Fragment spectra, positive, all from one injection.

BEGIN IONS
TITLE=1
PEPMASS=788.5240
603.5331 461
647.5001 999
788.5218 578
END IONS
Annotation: The ion is C45H75NO8P+. Observed at 5.8 min.

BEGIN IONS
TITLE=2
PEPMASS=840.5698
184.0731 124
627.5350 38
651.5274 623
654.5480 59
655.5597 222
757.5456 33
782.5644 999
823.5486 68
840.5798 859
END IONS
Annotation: The ion is C46H83NO10P+. Observed at 5.8 min.

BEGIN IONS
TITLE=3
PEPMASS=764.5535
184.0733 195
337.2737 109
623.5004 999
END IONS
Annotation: Best ion formula, uncertain: C44H79NO7P+. This scan alone may not settle the call. (p = 0.50). Observed at 5.9 min.
Peak formulas, by exact mass: m/z 337.2737 C21H37O3+; m/z 184.0733 C5H15NO4P+

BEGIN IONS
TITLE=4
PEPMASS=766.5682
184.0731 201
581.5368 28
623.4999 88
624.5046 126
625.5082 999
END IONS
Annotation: Best ion formula, uncertain: C44H81NO7P+. Class: Glycerophospholipids. (p = 0.82). Observed at 6.2 min.
Peak formulas, by exact mass: m/z 184.0731 C5H15NO4P+

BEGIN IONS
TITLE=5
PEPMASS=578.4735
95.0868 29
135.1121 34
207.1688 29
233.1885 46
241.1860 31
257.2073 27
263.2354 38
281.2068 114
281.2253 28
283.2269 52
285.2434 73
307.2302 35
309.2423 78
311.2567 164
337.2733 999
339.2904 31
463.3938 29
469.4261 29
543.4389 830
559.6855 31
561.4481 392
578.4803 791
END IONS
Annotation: Ion C35H64NO5+, likely [M+NH4]+ of C35H60O5; structure open. Class: Glycerolipids. (p = 0.85). Observed at 6.2 min.
Peak formulas, by exact mass: m/z 578.4803 precursor; m/z 561.4481 C35H61O5+ loss of NH3; m/z 543.4389 C35H59O4+ loss of H2O + NH3; m/z 337.2733 C21H37O3+; m/z 311.2567 C19H35O3+; m/z 309.2423 C19H33O3+; m/z 285.2434 C17H33O3+; m/z 283.2269 C17H31O3+

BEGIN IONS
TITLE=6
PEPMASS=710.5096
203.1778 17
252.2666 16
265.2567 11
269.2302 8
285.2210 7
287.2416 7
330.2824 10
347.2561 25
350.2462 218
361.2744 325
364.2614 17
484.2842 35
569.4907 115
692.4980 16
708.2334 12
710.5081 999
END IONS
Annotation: Best ion formula, uncertain: C40H73NO7P+. Observed at 6.4 min.
Peak formulas, by exact mass: m/z 710.5081 precursor; m/z 692.4980 C40H71NO6P+ loss of H2O; m/z 569.4907 C38H65O3+; m/z 484.2842 C25H43NO6P+; m/z 361.2744 C23H37O3+; m/z 347.2561 C22H35O3+

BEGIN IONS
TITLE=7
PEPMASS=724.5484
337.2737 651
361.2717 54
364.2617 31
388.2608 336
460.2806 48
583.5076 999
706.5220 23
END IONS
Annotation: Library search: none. Ranked ion formulas (unconfirmed): C45H74NO6+, score 0.48. Observed at 6.4 min.

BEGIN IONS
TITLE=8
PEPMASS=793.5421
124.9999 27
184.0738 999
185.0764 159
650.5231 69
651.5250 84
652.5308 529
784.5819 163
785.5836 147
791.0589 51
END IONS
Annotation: Best ion formula, uncertain: C44H78N2O8P+. (p = 0.70). Observed at 6.4 min.
Peak formulas, by exact mass: m/z 652.5308 C42H70NO4+; m/z 184.0738 C5H15NO4P+

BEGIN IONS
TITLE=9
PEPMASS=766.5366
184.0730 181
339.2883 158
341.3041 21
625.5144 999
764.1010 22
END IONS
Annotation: The ion is C43H77NO8P+. Observed at 6.5 min.

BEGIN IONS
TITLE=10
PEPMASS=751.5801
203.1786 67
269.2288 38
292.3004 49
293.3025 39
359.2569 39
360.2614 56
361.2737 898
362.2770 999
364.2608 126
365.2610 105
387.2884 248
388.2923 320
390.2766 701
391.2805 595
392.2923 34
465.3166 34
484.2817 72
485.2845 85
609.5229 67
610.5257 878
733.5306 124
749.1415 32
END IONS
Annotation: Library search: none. Ranked ion formulas (unconfirmed): C43H79N2O8+, score 0.14. Observed at 6.8 min.

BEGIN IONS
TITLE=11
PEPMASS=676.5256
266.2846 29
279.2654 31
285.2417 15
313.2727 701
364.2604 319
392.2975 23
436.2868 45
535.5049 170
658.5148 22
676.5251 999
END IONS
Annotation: Tentatively the lipid PE O-32:1 (C37H74NO7P, [M+H]+). (p = 0.62). Observed at 7.1 min.
Peak formulas, by exact mass: m/z 676.5251 precursor; m/z 364.2604 C18H39NO4P+; m/z 313.2727 C19H37O3+; m/z 266.2846 C18H36N+

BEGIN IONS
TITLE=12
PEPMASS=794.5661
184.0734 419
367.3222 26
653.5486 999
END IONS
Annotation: The ion is C45H81NO8P+. Observed at 7.1 min.

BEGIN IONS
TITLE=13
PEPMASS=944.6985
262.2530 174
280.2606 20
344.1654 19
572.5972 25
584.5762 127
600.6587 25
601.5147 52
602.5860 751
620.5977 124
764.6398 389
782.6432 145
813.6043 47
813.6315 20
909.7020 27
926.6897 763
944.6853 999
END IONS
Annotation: Tentatively the lipid Hex2Cer 40:2;O2 (C52H97NO13, [M+H]+). (p = 0.60). Observed at 7.2 min.
Peak formulas, by exact mass: m/z 926.6897 C52H96NO12+ loss of H2O; m/z 813.6043 C46H85O11+; m/z 782.6432 C50H86O6+•; m/z 764.6398 C46H86NO7+; m/z 620.5977 C40H78NO3+; m/z 602.5860 C40H76NO2+; m/z 584.5762 C40H74NO+; m/z 262.2530 C18H32N+

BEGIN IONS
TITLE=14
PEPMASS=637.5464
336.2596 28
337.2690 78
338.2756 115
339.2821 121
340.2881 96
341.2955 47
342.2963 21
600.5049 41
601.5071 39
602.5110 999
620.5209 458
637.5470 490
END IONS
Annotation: Best ion formula, uncertain: C38H73N2O5+. (p = 0.59). Observed at 7.3 min.
Possible structures for C38H69NO5 [M+NH4]+ (probability): 0.07 CCCCCC=CCC=CCCCCCCCC(=O)OC(CO)COC(=O)CCCCCCCC=CCCCCCCCN (in silico); 0.06 CCCCCC=CCC=CCCCCCCCC(=O)OC(CCCCCCCCC)CCCCCCCC(=O)NCC(=O)O; 0.87 none of these
Peak formulas, by exact mass: m/z 637.5470 precursor; m/z 602.5110 C38H68NO4+ loss of H2O + NH3; m/z 341.2955 C23H37N2+; m/z 337.2690 C16H37N2O5+

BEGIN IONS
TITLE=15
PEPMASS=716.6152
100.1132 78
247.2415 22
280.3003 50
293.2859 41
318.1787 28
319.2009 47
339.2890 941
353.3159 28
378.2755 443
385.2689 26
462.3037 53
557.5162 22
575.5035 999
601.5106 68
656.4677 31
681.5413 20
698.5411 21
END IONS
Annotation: Best ion formula, uncertain: C45H82NO5+. Observed at 7.3 min.
Peak formulas, by exact mass: m/z 575.5035 C37H67O4+; m/z 378.2755 C23H38O4+•; m/z 339.2890 C21H39O3+; m/z 280.3003 C19H38N+

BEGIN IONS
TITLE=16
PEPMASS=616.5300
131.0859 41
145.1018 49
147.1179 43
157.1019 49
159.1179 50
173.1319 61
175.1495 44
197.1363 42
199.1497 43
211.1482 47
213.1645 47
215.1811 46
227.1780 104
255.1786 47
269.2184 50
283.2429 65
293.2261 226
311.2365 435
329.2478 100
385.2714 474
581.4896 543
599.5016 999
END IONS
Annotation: Best ion formula, uncertain: C39H70NO4+. Observed at 7.4 min.
Peak formulas, by exact mass: m/z 599.5016 C39H67O4+ loss of NH3; m/z 581.4896 C39H65O3+ loss of H2O + NH3; m/z 329.2478 C22H33O2+; m/z 311.2365 C22H31O+; m/z 293.2261 C22H29+; m/z 283.2429 C21H31+; m/z 213.1645 C16H21+; m/z 211.1482 C16H19+; m/z 173.1319 C13H17+; m/z 157.1019 C12H13+; m/z 145.1018 C11H13+; m/z 131.0859 C10H11+

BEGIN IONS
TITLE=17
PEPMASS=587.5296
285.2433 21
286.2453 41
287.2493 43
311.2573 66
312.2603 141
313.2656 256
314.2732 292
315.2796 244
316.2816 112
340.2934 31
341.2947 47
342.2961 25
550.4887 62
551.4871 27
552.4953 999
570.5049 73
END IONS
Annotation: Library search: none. Ranked ion formulas (unconfirmed): C34H71N2O5+, score 0.58. If right, neutral C34H67NO5, [M+NH4]+. Assuming C34H71N2O5+: assigned ions: 552.4953 C34H66NO4+, 315.2796 C21H35N2+, 313.2656 C21H33N2+, 311.2573 C19H35O3+, 287.2493 C19H31N2+. Mass differences fit H2O + NH3 to 552.4953. Observed at 7.4 min.

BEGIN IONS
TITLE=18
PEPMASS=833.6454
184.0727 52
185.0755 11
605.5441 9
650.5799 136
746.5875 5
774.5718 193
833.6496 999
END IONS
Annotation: The ion is C47H91N2NaO6P+. Observed at 7.4 min.

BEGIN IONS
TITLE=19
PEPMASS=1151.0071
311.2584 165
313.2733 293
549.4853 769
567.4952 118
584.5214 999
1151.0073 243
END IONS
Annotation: The ion is C70H136NO10+. Another ion of the same compound would help confirm this. Much of the strong signal is not assigned to this ion. Observed at 7.5 min.

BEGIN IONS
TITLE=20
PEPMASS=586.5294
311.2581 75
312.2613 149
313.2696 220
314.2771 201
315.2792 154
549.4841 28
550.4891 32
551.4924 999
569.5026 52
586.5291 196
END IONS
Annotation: Best ion formula, uncertain: C35H70NO5+. The selected precursor is its M+2 isotope peak. (p = 0.64). Observed at 7.5 min.

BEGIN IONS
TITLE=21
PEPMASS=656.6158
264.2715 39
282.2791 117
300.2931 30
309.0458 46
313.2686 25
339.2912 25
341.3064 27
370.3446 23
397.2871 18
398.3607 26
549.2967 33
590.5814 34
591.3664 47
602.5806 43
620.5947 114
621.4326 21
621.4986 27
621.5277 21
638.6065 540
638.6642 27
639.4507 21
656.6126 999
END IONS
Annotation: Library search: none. Ranked ion formulas (unconfirmed): C40H82NO5+, score 0.96. If right, neutral C40H81NO5, [M+H]+. Assuming C40H82NO5+: assigned ions: 638.6065 C40H80NO4+, 620.5947 C40H78NO3+, 398.3607 C24H48NO3+, 341.3064 C21H41O3+, 339.2912 C21H39O3+, 282.2791 C18H36NO+. Mass differences fit H2O to 638.6065, 2 H2O to 620.5947. Observed at 7.5 min.

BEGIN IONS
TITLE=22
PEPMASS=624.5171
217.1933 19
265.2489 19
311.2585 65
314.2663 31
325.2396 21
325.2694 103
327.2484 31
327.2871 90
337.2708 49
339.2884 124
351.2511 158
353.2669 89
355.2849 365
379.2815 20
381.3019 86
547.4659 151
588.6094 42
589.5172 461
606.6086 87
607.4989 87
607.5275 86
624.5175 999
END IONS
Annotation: Best ion formula, uncertain: C37H70NO6+. Observed at 7.6 min.

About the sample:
Species: Mus musculus
Study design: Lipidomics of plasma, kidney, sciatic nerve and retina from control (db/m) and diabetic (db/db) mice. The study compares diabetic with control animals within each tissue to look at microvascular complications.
Sample: health: diabetic; enos background: +/+; genotype: db/db; material: kidney
Study: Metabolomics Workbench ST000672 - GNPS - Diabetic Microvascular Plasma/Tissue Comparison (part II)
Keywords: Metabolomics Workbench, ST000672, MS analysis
